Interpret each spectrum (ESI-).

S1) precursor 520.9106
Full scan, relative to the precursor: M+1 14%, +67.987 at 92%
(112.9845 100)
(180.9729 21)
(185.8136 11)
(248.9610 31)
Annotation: Likely inorganic or metal-containing ion. RT 5.2 min. CE 25.

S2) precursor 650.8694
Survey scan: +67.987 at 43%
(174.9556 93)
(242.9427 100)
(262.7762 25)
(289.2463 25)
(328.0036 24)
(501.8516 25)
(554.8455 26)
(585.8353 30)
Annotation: Likely inorganic or metal-containing ion. RT 5.2 min. CE 25.

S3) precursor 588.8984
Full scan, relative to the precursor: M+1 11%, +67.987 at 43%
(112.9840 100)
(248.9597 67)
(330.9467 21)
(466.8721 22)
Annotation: Likely inorganic or metal-containing ion. RT 5.2 min. CE 25.

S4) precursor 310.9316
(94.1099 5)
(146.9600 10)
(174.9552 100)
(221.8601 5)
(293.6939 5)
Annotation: Likely inorganic or metal-containing ion. The spectrum may be mixed. RT 5.2 min. CE 25.

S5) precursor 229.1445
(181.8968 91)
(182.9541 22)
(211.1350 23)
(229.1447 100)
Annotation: The ion is C12H21O4-. The spectrum may be mixed. RT 5.2 min. CE 25.

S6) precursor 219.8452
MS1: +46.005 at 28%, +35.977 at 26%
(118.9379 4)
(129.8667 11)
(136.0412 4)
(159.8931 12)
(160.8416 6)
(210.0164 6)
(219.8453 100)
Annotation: Likely inorganic or metal-containing ion. RT 5.2 min. CE 25.

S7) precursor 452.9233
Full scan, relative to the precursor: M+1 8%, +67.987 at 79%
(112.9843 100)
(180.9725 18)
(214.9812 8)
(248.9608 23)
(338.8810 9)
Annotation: Likely inorganic or metal-containing ion. RT 5.2 min. CE 25.

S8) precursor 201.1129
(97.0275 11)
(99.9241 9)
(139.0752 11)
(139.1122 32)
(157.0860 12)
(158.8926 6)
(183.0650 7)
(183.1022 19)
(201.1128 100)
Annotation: [M-H]- of C10H18O4; a weak lead is Sebacic acid, O=C(O)CCCCCCCCC(=O)O or something close to it. The spectrum may be mixed. RT 5.2 min. CE 25.

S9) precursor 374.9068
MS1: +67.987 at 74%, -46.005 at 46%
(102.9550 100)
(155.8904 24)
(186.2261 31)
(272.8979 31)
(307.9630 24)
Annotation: Likely inorganic or metal-containing ion. RT 5.2 min. CE 25.

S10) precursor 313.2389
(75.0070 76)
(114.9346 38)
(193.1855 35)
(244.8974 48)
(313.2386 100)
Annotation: The ion is C18H33O4-. This scan alone may not settle the call. Much of the strong signal is not assigned to this ion. RT 5.3 min. CE 25.

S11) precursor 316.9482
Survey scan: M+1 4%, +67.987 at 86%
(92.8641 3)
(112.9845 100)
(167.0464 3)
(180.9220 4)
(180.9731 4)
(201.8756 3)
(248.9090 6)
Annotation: Likely inorganic or metal-containing ion. RT 5.3 min. CE 25.

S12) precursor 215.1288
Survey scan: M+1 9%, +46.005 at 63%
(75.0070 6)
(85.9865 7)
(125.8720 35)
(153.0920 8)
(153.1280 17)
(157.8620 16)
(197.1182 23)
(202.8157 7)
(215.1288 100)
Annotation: Likely formula C11H20O4 ([M-H]-, ion C11H19O4-). RT 5.3 min. CE 25.

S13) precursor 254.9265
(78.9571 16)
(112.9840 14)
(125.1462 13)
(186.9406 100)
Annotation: Likely inorganic or metal-containing ion. This scan alone may not settle the call. The spectrum may be mixed. RT 5.3 min. CE 25.

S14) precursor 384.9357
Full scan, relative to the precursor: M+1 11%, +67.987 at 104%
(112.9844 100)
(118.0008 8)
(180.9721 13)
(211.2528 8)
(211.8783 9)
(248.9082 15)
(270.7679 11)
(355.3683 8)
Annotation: Probably not a sample metabolite as such: salt cluster ion, C6O6F9Na2-. RT 5.3 min. CE 25.

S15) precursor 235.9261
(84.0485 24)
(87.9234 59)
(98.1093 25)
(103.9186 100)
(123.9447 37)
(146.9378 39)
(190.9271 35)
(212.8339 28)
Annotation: Likely inorganic or metal-containing ion. RT 5.3 min. CE 25.

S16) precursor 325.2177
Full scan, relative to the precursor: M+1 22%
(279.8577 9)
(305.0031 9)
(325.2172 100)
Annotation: Ion formula probably C22H29O2-. This scan alone may not settle the call. RT 5.3 min. CE 25.

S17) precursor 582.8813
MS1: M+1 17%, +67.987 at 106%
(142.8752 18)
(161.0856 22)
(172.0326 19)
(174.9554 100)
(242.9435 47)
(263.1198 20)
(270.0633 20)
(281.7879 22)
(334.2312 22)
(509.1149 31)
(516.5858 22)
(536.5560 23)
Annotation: Likely inorganic or metal-containing ion. This scan alone may not settle the call. RT 5.3 min. CE 25.

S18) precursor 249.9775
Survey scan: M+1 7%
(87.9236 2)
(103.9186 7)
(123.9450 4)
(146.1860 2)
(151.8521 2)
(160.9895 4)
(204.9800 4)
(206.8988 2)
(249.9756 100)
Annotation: Likely inorganic or metal-containing ion. RT 5.3 min. CE 25.

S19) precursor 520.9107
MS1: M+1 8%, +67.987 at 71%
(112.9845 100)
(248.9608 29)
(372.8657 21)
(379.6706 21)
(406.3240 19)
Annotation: Likely inorganic or metal-containing ion. RT 5.3 min. CE 25.

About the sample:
Sample origin: Homo sapiens
MS platform: Thermo Q Exactive Orbitrap
Study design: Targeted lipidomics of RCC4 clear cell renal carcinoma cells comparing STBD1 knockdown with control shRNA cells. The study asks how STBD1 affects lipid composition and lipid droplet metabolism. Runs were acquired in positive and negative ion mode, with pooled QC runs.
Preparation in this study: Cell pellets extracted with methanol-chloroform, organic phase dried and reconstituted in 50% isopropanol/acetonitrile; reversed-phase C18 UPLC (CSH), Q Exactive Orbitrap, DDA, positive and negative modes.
Method: negative ion mode
Genotype: STBD1 knockdown (shSTBD1)
Material: renal cancer cells
Strain: RCC4
Extract: methanol-chloroform lipid extraction
Medium: DMEM with 10% fetal bovine serum
Data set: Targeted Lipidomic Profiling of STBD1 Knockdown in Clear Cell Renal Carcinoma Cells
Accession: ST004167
